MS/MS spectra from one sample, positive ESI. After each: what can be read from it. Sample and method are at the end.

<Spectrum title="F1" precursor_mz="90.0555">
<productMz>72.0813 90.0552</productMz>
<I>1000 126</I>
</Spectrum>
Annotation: Ion formula C3H8NO2+; adduct and structure open. Much of the strong signal is not assigned to this ion. Retention 525 s.

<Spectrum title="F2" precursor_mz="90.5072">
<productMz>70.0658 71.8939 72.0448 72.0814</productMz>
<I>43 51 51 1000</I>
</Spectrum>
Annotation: No confident formula. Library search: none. Retention 526 s.

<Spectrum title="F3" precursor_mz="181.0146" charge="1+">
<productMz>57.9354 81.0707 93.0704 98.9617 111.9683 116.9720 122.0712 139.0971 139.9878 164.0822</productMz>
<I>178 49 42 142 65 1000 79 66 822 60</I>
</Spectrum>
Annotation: Likely inorganic or metal-containing ion. Retention 526 s.

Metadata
Acquired on: Q Exactive Plus
Study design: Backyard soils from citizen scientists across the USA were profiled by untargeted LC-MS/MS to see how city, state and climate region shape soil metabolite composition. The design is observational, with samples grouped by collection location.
State: FL
Material: backyard soil
Setting: city: St. Petersburg
Method: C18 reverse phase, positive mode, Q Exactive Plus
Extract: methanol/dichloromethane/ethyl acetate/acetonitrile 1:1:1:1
Data set: Universtiy of Oklahoma USA soils 2019
Repository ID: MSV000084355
